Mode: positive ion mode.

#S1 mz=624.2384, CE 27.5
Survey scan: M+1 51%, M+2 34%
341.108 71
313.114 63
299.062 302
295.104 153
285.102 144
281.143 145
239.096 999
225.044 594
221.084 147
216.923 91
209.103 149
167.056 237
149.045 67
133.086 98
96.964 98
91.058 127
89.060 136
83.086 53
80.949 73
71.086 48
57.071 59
Likely siloxane background ion. (p = 0.95). It comes off at 14.6 min.

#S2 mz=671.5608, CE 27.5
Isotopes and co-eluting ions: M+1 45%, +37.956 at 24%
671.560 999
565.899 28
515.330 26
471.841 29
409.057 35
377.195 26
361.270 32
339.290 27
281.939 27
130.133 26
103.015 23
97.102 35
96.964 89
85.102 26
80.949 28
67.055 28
Tentative composition C41H76NaO5+. A better scan would help confirm this. It comes off at 14.7 min.

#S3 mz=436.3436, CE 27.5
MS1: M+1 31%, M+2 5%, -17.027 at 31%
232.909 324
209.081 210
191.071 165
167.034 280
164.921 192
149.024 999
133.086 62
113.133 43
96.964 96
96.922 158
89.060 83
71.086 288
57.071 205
Tentatively Diisononyl phthalate, CC(C)CCCCCCOC(=O)c1ccccc1C(=O)OCCCCCCC(C)C or a related isomer (C26H42O4, [M+NH4]+). Likely class: Benzene and substituted derivatives. (p = 0.67). It comes off at 14.6 min.
Fragment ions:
  57.071 C4H9+
  71.086 C5H11+
  113.133 C8H17+
  149.024 C8H5O3+
  167.034 C8H7O4+
  191.071 C11H11O3+
  209.081 C11H13O4+
Chance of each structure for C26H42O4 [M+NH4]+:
  Diisononyl phthalate, CC(C)CCCCCCOC(=O)c1ccccc1C(=O)OCCCCCCC(C)C 0.27
  3-O-pentadecyl 1-O-propyl benzene-1,3-dicarboxylate, CCCCCCCCCCCCCCCOC(=O)c1cccc(C(=O)OCCC)c1 0.03
  Dinonyl phthalate, CCCCCCCCCOC(=O)c1ccccc1C(=O)OCCCCCCCCC 0.03
  Octyl decyl phthalate, CCCCCCCCCCOC(=O)c1ccccc1C(=O)OCCCCCCCC 0.03
  none of these 0.64

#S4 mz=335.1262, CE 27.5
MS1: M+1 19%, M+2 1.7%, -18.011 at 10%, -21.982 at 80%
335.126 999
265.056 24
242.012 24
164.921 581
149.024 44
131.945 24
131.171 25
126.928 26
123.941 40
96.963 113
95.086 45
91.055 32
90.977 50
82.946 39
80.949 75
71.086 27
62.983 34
Composition C19H20NaO4+; not identified further. This ion alone may not settle the call. It comes off at 14.7 min.

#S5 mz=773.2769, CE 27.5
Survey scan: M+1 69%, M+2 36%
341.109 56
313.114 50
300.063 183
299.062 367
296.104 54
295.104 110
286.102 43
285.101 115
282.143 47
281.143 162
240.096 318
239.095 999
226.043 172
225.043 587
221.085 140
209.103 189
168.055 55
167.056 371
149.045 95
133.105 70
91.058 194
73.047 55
Likely siloxane background ion. (p = 0.95). It comes off at 14.7 min.

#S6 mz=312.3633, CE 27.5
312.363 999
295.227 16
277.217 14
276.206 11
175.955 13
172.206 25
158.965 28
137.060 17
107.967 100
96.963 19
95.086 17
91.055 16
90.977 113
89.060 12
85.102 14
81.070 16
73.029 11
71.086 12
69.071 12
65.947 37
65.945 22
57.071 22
Tentative composition C21H46N+. This spectrum alone may not be enough to confirm it. The spectrum may be mixed. It comes off at 14.6 min.

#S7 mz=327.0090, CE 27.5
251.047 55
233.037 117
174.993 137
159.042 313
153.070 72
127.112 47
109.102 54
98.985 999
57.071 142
Tentative composition C9H19Cl3O4P+. The spectrum may be mixed. It comes off at 14.7 min.

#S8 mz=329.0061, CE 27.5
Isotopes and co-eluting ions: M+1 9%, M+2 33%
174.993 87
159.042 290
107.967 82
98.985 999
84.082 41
Tentative composition C9H19Cl3O4P+. Likely class: Organic phosphoric acids and derivatives. What was isolated is the M+2 isotope of that ion. (p = 0.86). It comes off at 14.6 min.

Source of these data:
Sample origin: Homo sapiens
MS platform: Thermo Q Exactive Orbitrap
Study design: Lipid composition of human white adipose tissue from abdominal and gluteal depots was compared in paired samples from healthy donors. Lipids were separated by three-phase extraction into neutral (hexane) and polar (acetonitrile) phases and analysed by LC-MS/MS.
Sample metadata: extract: hexane phase (neutral lipids); material: adipose tissue; clinical group: healthy; extraction phase: HEX; chromatography: Reversed phase; Thermo Accucore C18 (150 x 2.1mm,2.6um)
Dataset: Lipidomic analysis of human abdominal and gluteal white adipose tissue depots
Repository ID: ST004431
